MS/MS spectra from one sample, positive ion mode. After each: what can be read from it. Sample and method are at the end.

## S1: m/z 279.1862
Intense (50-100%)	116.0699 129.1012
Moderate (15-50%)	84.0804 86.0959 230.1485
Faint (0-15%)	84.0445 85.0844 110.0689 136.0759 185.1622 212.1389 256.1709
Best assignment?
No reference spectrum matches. No formula scored well. Fragments with one fitting formula: 116.0699 C5H10NO2+, 86.0959 C5H12N+, 84.0804 C5H10N+. Eluted at 2.3 min.

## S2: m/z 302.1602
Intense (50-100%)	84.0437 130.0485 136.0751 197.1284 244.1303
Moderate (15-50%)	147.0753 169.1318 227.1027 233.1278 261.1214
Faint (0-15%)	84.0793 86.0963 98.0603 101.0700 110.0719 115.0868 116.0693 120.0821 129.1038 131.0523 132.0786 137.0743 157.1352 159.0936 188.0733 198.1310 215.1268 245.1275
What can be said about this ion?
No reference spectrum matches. Ranked ion formulas (unconfirmed): C15H20N5O2+ (87% of fragment height). Fragments with one fitting formula: 116.0693 C5H10NO2+, 115.0868 C5H11N2O+, 101.0700 C4H9N2O+, 86.0963 C5H12N+, 84.0793 C5H10N+. Eluted at 2.3 min.

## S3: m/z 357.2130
Intense (50-100%)	84.0440 [C4H6NO+] 86.0961 [C5H12N+] 129.1013 [C6H13N2O+] 148.0601 [C5H10NO4+] 226.1178 [C10H16N3O3+]
Moderate (15-50%)	84.0812 [C5H10N+] 102.0546 [C4H8NO2+] 115.0855 [C5H11N2O+] 130.0488 [C5H8NO3+] 213.1485 [C12H21O3+] 261.1440 [C11H21N2O5+] 339.2018 [C16H27N4O4+]
Faint (0-15%)	101.0708 [C4H9N2O+] 101.1058 [C5H13N2+] 110.0699 [C5H8N3+] 116.0691 [C5H10NO2+] 120.0802 [C8H10N+] 138.1274 [C9H16N+] 181.1337 [C10H17N2O+] 183.1479 [C10H19N2O+] 197.1271 [C10H17N2O2+] 198.1248 200.1753 [C10H22N3O+] 227.1426 228.1700 [C11H22N3O2+] 322.1776 [C16H24N3O4+] 325.2204 342.2498
What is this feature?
Ion C16H29N4O5+, likely [M+H]+ of C16H28N4O5; structure open. Estimated probability 0.87. Eluted at 2.3 min.

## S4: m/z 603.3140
Intense (50-100%)	244.1286 [C10H18N3O4+] 603.3139 [precursor]
Faint (0-15%)	130.0491 [C5H8NO3+] 136.0739 147.0752 [C5H11N2O3+] 169.1332 [C9H17N2O+] 197.1280 [C10H17N2O2+] 227.0999 233.1272 [C13H17N2O2+] 245.1322 261.1240 314.1715 360.1892 407.1936 504.2443 [C24H34N5O7+]
Which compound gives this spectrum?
Likely CC(C)C(N)C(=O)N1CCCC1C(=O)NC(Cc1ccc(O)cc1)C(=O)N1CCCC1C(=O)NC(CCC(N)=O)C(=O)O or a close isomer (C29H42N6O8, [M+H]+). Class: Polypeptides. Estimated probability 0.76. Eluted at 2.3 min.
Chance of each structure for C29H42N6O8 [M+H]+: CC(C)C(N)C(=O)N1CCCC1C(=O)NC(Cc1ccc(O)cc1)C(=O)N1CCCC1C(=O)NC(CCC(N)=O)C(=O)O (0.76); other (0.24)

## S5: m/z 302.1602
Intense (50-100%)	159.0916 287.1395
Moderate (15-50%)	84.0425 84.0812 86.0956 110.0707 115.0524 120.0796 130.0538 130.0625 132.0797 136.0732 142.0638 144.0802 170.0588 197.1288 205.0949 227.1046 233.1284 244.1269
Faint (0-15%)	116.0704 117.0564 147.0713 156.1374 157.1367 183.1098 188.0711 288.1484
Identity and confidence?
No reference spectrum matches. No formula scored well. Fragments with one fitting formula: 144.0802 C10H10N+, 116.0704 C5H10NO2+, 86.0956 C5H12N+, 84.0812 C5H10N+. Eluted at 2.3 min.

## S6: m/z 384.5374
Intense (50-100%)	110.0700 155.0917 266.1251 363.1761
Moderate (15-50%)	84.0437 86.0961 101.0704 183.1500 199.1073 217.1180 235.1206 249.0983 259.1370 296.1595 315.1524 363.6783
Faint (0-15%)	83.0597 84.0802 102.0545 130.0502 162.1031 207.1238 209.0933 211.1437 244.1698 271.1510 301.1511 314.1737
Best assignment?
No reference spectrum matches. No formula scored well. Fragments with one fitting formula: 102.0545 C4H8NO2+, 101.0704 C4H9N2O+, 86.0961 C5H12N+, 84.0802 C5H10N+. Eluted at 2.3 min.

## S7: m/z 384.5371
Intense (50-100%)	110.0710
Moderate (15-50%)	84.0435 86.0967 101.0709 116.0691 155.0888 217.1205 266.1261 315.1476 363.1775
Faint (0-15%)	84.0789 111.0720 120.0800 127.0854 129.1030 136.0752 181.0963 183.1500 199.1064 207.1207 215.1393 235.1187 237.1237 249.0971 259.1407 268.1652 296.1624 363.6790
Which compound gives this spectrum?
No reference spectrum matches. No formula scored well. Fragments with one fitting formula: 129.1030 C6H13N2O+, 116.0691 C5H10NO2+, 101.0709 C4H9N2O+, 86.0967 C5H12N+, 84.0789 C5H10N+. Eluted at 2.3 min.

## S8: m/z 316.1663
Intense (50-100%)	272.1361 [C15H18N3O2+]
Moderate (15-50%)	84.0443 [C4H6NO+] 104.0525 112.0862 [C5H10N3+] 129.1018 [C6H13N2O+] 188.0943 200.1510 229.1559
Faint (0-15%)	84.0807 [C5H10N+] 86.0962 [C5H12N+] 102.0556 [C4H8NO2+] 120.0808 [C8H10N+] 130.0499 [C5H8NO3+] 140.0802 [C6H10N3O+] 141.1026 [C7H13N2O+] 147.0742 [C5H11N2O3+] 183.1247 183.1483 195.0784 [C14H11O+] 201.1234 [C9H17N2O3+] 202.0918 213.0887 227.1117 240.1332 [C11H18N3O3+] 244.1305 [C15H18NO2+] 255.1087 273.1381 292.1631
Annotation?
Tentative composition C17H22N3O3+. This ion alone may not settle the call. Estimated probability 0.60. Eluted at 2.3 min.

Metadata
Organism listed for the study: Escherichia coli
MS platform: maXis 4G
Run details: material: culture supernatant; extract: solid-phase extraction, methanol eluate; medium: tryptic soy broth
Project: AMG Bloom Attack
